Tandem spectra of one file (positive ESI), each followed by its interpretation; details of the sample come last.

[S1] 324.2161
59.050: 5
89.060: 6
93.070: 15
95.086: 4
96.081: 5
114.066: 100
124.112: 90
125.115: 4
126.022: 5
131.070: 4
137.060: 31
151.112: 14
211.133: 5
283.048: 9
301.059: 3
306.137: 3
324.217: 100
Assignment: Small ions: 151.112 C10H15O+, 124.112 C8H14N+, 114.066 C4H8N3O+, 96.081 C6H10N+, 93.070 C7H9+, 89.060 C4H9O2+. It comes off at 3.4 min.

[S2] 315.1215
81.070: 5 = C6H9+
85.028: 10 = C4H5O2+
85.101: 11 = C6H13+
105.070: 5 = C8H9+
107.049: 21 = C7H7O+
121.065: 5 = C8H9O+
123.044: 100 = C7H7O2+
130.050: 6
133.065: 36 = C9H9O+
147.081: 6 = C10H11O+
149.060: 32 = C9H9O2+
175.075: 5 = C11H11O2+
193.086: 10 = C11H13O3+
197.132: 7 = C15H17+
243.138: 5 = C16H19O2+ loss of C2O3
261.091: 8 = C18H13O2+ loss of 3 H2O
279.100: 10
297.111: 5 = C18H17O4+ loss of H2O
Assignment: C18H19O5+; most likely C18H18O5 as [M+H]+. No structure assigned. Class: Furanoid lignans. (p = 0.80). It comes off at 3.4 min.
Possible structures for C18H18O5 [M+H]+ (probability): 4-Hydroxyenterolactone, O=C1OCC(Cc2cccc(O)c2)C1Cc1ccc(O)c(O)c1: 0.22 | not listed: 0.78

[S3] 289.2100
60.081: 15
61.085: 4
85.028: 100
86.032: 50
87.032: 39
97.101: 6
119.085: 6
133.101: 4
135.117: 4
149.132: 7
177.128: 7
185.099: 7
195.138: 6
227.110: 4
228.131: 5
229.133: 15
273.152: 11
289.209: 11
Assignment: Small ions: 85.028 C4H5O2+, 60.081 C3H10N+. Commonly read as 85.028 (the acylcarnitine marker), though other structures fit. It comes off at 3.4 min.

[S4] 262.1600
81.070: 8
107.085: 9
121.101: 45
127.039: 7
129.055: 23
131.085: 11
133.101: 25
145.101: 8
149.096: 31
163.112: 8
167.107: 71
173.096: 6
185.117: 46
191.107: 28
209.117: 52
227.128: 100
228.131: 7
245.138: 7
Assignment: Small ions: 131.085 C10H11+, 81.070 C6H9+. It comes off at 3.4 min.

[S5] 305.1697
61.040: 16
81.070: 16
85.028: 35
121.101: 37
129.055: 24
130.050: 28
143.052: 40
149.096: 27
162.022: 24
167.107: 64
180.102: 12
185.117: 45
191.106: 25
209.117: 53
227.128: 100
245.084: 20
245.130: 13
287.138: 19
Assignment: Small ions: 149.096 C10H13O+, 130.050 C5H8NO3+, 129.055 C6H9O3+, 121.101 C9H13+, 85.028 C4H5O2+, 81.070 C6H9+. Tentative formulas, best first: C13H25N2O6+ (79% of fragment height). It comes off at 3.4 min.

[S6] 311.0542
76.022: 11 = C2H6NS+
84.044: 10 = C4H6NO+
87.026: 6 = C4H7S+
88.039: 18 = C3H6NO2+
89.042: 28 = C4H9S+
118.032: 11 = C4H8NOS+
122.027: 100 = C3H8NO2S+
130.050: 38 = C5H8NO3+
134.009: 43 = C4H8NS2+
146.027: 9 = C5H8NO2S+
148.025: 4
164.038: 36 = C5H10NO3S+
182.012: 14 = C5H12NS3+
Assignment: [M+H]+ of C10H18N2O3S3; best candidate, uncertain: CSCCCNC(=S)SCC(NC(C)=O)C(=O)O. Class: Carboxylic acids and derivatives. (p = 0.64). It comes off at 3.4 min.
Possible structures for C10H18N2O3S3 [M+H]+ (probability): CSCCCNC(=S)SCC(NC(C)=O)C(=O)O: 0.64 | not listed: 0.36

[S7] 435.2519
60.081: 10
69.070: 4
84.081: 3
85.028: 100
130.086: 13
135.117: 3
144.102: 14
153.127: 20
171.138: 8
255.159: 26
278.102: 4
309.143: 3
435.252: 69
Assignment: Small ions: 171.138 C10H19O2+, 153.127 C10H17O+, 144.102 C7H14NO2+, 130.086 C6H12NO2+, 85.028 C4H5O2+, 60.081 C3H10N+. Commonly read as 85.028 (the acylcarnitine marker), though other structures fit. Tentative formulas, best first: C20H39N2O6S+ (87% of fragment height). It comes off at 3.4 min.

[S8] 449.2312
60.081: 11 = C3H10N+
61.040: 6
85.028: 100 = C4H5O2+
125.096: 25 = C8H13O+
130.050: 5 = C5H8NO3+
130.086: 6 = C6H12NO2+
135.117: 4
143.107: 8 = C8H15O2+
144.102: 7 = C7H14NO2+
187.078: 4
195.138: 3
204.105: 9 = C9H18NO2S+
227.128: 37 = C12H19O4+
255.211: 5 = C19H27+
320.188: 3
449.231: 54 = precursor
Assignment: C20H37N2O7S+; most likely C20H36N2O7S as [M+H]+. No structure assigned. (p = 0.83). It comes off at 3.4 min.
Possible structures for C20H36N2O7S [M+H]+ (probability): CCCCCC(CC(=O)OC(CC(=O)[O-])C[N+](C)(C)C)SCC(NC(C)=O)C(=O)O (in silico): 0.11 | not listed: 0.89

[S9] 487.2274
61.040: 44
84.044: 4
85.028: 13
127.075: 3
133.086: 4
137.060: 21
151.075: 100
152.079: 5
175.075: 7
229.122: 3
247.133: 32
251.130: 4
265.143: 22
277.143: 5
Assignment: Small ions: 85.028 C4H5O2+. Tentative formulas, best first: C22H35N2O10+ (97% of fragment height). It comes off at 3.4 min.

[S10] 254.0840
55.055: 5 = C4H7+
84.044: 21 = C4H6NO+
88.039: 4
91.054: 100 = C7H7+ benzyl/tropylium
97.101: 7 = C7H13+
102.055: 5 = C4H8NO2+
125.096: 8 = C8H13O+
130.050: 44 = C5H8NO3+ (piece *CC(NC(C)=O)C(=O)O)
142.123: 7
149.042: 14 = C9H9S+
166.068: 3
195.047: 7 = C10H11O2S+ (piece *C(CSCc1ccccc1)C(=O)O)
212.074: 5 = C10H14NO2S+ loss of C2H2O
Assignment: [M+H]+ of C12H15NO3S, probably Benzylmercapturic acid, CC(=O)NC(CSCc1ccccc1)C(=O)O. Class: Carboxylic acids and derivatives. (p = 0.76). It comes off at 3.4 min.
Possible structures for C12H15NO3S [M+H]+ (probability): Benzylmercapturic acid, CC(=O)NC(CSCc1ccccc1)C(=O)O: 0.76 | not listed: 0.24

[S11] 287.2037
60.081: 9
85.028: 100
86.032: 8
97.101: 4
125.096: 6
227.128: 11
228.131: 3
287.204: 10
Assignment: Ion formula probably C15H28NO4+. The selected precursor is its M+1 isotope peak. (p = 0.60). It comes off at 3.4 min.

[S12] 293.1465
81.070: 2 = C6H9+
95.085: 1 = C7H11+
111.080: 1 = C7H11O+
123.053: 5 = C4H8N2NaO+
124.037: 1 = C4H7NNaO2+
137.060: 1 = C8H9O2+
147.116: 1 = C11H15+
151.048: 9 = C5H8N2NaO2+
152.032: 10 = C5H7NNaO3+
161.132: 1 = C12H17+
169.058: 10 = C5H10N2NaO3+
197.081: 3 = C10H13O4+ loss of C3H9N2Na
217.086: 1
248.125: 2 = C12H19NNaO3+ loss of CH3NO
261.112: 1
275.132: 2
276.120: 14 = C13H19NNaO4+ loss of NH3
293.146: 100 = precursor
Assignment: A weak lead: FA 8:1 amide of glutamine, C13H22N2O4, [M+Na]+. (p = 0.56). It comes off at 3.4 min.

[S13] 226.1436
57.070: 9 = C4H9+
79.054: 15 = C6H7+
81.070: 11 = C6H9+
85.028: 6 = C4H5O2+
86.024: 18 = C3H4NO2+
95.049: 8 = C6H7O+
107.049: 20 = C7H7O+
109.065: 9 = C7H9O+
135.044: 56
139.039: 7 = C7H7O3+ loss of C5H13N
142.086: 44 = C7H12NO2+ loss of C5H8O
149.060: 36 = C9H9O2+ loss of C3H11NO
153.055: 6 = C8H9O3+ loss of C4H11N
165.055: 19
167.070: 7 = C9H11O3+ loss of C3H9N
191.070: 14
209.081: 25
226.144: 100 = precursor
Assignment: C12H20NO3+; most likely C12H19NO3 as [M+H]+. No structure assigned. (p = 0.78). It comes off at 3.4 min.

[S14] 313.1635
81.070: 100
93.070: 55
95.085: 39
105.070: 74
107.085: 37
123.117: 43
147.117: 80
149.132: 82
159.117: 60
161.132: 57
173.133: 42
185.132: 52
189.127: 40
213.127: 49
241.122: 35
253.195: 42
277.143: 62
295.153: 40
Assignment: Neutral losses: H2O to 295.153, 2 H2O to 277.143. Small ions: 173.133 C13H17+, 161.132 C12H17+, 159.117 C12H15+, 149.132 C11H17+, 147.117 C11H15+, 123.117 C9H15+, 107.085 C8H11+, 105.070 C8H9+, 95.085 C7H11+, 93.070 C7H9+, 81.070 C6H9+. It comes off at 3.5 min.

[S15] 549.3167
81.033: 3
93.070: 4
95.085: 3
114.066: 5
119.085: 3
121.101: 3
133.101: 4 = C10H13+
135.044: 4 = C8H7O2+
137.060: 5 = C8H9O2+
151.038: 3
187.075: 5 = C12H11O2+
354.261: 6
355.273: 4
371.269: 7 = C23H35N2O2+
372.272: 18
373.285: 100 = C23H37N2O2+
374.289: 9
549.317: 94 = precursor
Assignment: C29H45N2O8+; most likely C29H44N2O8 as [M+H]+. No structure assigned. (p = 0.82). It comes off at 3.5 min.

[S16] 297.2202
61.040: 27
81.070: 17 = C6H9+
85.028: 100
93.070: 11 = C7H9+
95.086: 19 = C7H11+
105.070: 11 = C8H9+
107.085: 10 = C8H11+
109.101: 38 = C8H13+
137.096: 13 = C9H13O+
145.101: 16 = C11H13+
147.117: 15 = C11H15+
159.117: 10 = C12H15+
187.148: 10 = C14H19+
215.143: 13 = C15H19O+ loss of C6H10
223.169: 10
239.127: 16
279.210: 16 = C21H27+ loss of H2O
297.219: 37 = precursor
Assignment: Ion formula probably C21H29O+. This scan alone may not settle the call. (p = 0.74). It comes off at 3.5 min.

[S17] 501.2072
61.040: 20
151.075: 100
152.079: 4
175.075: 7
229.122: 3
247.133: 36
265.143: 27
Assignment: Tentative formulas, best first: C22H33N2O11+ (100% of fragment height). Assuming C22H33N2O11+: assigned ions: 265.143 C15H21O4+, 247.133 C15H19O3+, 175.075 C11H11O2+, 151.075 C9H11O2+. It comes off at 3.5 min.

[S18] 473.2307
60.081: 16 = C3H10N+
79.054: 11 = C6H7+
81.070: 3
84.081: 4 = C5H10N+
85.028: 100 = C4H5O2+
93.070: 13 = C7H9+
107.085: 11 = C8H11+
121.101: 15 = C9H13+
122.027: 15 = C3H8NO2S+
130.086: 18 = C6H12NO2+
131.085: 3
144.102: 11 = C7H14NO2+
149.096: 10 = C10H13O+
164.038: 8 = C5H10NO3S+
167.107: 8 = C10H15O2+
251.127: 25 = C14H19O4+
296.185: 3
473.231: 44 = precursor
Assignment: Ion formula probably C22H37N2O7S+. (p = 0.78). It comes off at 3.5 min.
Possible structures for C22H36N2O7S [M+H]+ (probability): CCC=CCC=CC(CC(=O)OC(CC(=O)[O-])C[N+](C)(C)C)SCC(NC(C)=O)C(=O)O (in silico): 0.13 | not listed: 0.87

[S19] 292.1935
67.055: 33 = C5H7+
81.070: 74 = C6H9+
93.070: 29 = C7H9+
95.086: 78 = C7H11+
97.065: 32 = C6H9O+
105.070: 31 = C8H9+
107.085: 36 = C8H11+
109.101: 100 = C8H13+
110.105: 51
119.085: 34 = C9H11+
123.117: 29 = C9H15+
133.101: 59 = C10H13+
137.132: 38 = C10H17+
161.132: 100 = C12H17+
179.143: 43 = C12H19O+
215.146: 49 = C12H23OS+ loss of C2H7NO2
229.125: 59 = C12H21O2S+ loss of C2H9NO
275.167: 63 = C14H27O3S+ loss of NH3
Assignment: C14H30NO3S+; most likely C14H26O3S as [M+NH4]+. No structure assigned. This scan alone may not settle the call. (p = 0.86). It comes off at 3.5 min.

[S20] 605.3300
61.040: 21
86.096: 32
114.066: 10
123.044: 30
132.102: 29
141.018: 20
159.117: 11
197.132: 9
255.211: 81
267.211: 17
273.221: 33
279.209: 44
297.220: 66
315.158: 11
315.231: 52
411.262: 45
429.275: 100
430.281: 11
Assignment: Small ions: 159.117 C12H15+, 132.102 C6H14NO2+, 123.044 C7H7O2+, 114.066 C4H8N3O+, 86.096 C5H12N+. Commonly read as 86.096 (leucine or isoleucine immonium), though other structures fit. It comes off at 3.5 min.

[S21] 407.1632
81.070: 40 = C6H9+
86.097: 16 = C5H12N+
88.039: 14 = C3H6NO2+
93.070: 10 = C7H9+
107.085: 10 = C8H11+
112.076: 13 = C6H10NO+
135.117: 36 = C10H15+
149.132: 11 = C11H17+
177.127: 20 = C12H17O+
195.138: 32 = C12H19O2+
233.027: 100 = C12H9O3S+
235.042: 13 = C12H11O3S+
274.143: 13 = C16H20NO3+
276.068: 9 = C14H14NO3S+
294.078: 11 = C14H16NO4S+
318.115: 9 = C17H20NO3S+ loss of C3H7NO2
322.074: 18 = C15H16NO5S+ loss of C5H11N
407.160: 16 = precursor
Assignment: C20H27N2O5S+; most likely C20H26N2O5S as [M+H]+. No structure assigned. Class: Carboxylic acids and derivatives. This scan alone may not settle the call. (p = 0.86). It comes off at 3.5 min.

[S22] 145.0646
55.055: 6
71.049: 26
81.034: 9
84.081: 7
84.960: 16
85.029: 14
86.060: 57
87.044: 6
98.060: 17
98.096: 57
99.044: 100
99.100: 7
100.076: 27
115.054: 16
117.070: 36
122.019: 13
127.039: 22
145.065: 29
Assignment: Ion formula probably C10H9O+. Some main peaks are unassigned, so the spectrum may be mixed. It comes off at 3.5 min.

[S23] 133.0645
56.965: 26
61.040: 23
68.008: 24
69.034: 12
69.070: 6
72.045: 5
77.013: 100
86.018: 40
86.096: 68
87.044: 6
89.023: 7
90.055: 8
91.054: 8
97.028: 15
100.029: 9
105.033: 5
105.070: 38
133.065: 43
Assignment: Neutral losses: CO to 105.070. Small ions: 105.070 C8H9+, 91.054 C7H7+, 86.096 C5H12N+, 69.070 C5H9+, 69.034 C4H5O+. Commonly read as 86.096 (leucine or isoleucine immonium), though other structures fit. It comes off at 3.5 min.

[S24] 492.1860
107.049: 47 = C7H7O+
133.065: 100 = C9H9O+
134.068: 4
145.065: 6 = C10H9O+
149.060: 12 = C9H9O2+
159.080: 3
235.112: 4 = C17H15O+
245.096: 6 = C18H13O+
263.106: 29 = C18H15O2+
281.117: 56 = C18H17O3+
282.120: 5
299.127: 73 = C18H19O4+
300.130: 6
Assignment: [M+NH4]+ of C24H26O10; a weak lead is Enterolactone 3''-glucuronide, O=C1OCC(Cc2cccc(OC3OC(C(=O)O)C(O)C(O)C3O)c2)C1Cc1cccc(O)c1 or something close to it. Class: Lignan glycosides. (p = 0.52). It comes off at 3.5 min.
Possible structures for C24H26O10 [M+NH4]+ (probability): Enterolactone 3''-glucuronide, O=C1OCC(Cc2cccc(OC3OC(C(=O)O)C(O)C(O)C3O)c2)C1Cc1cccc(O)c1: 0.26 | Enterolactone 3'-glucuronide, O=C1OCC(Cc2cccc(O)c2)C1Cc1cccc(OC2OC(C(=O)O)C(O)C(O)C2O)c1: 0.24 | not listed: 0.50

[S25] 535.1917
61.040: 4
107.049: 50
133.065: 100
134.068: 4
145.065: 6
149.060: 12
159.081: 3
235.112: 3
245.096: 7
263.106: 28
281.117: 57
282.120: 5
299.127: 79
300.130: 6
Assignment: Small ions: 107.049 C7H7O+. Tentative formulas, best first: C25H31N2O11+ (98% of fragment height). It comes off at 3.5 min.

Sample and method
Sample origin: Homo sapiens
Acquired on: Q Exactive
Preparation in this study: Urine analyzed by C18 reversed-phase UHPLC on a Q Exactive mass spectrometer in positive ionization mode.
Sample metadata: clinical group: type 1 diabetes; material: urine; method: C18 RP-UHPLC positive mode, Q Exactive
Data set: SEED Grants - - Urine
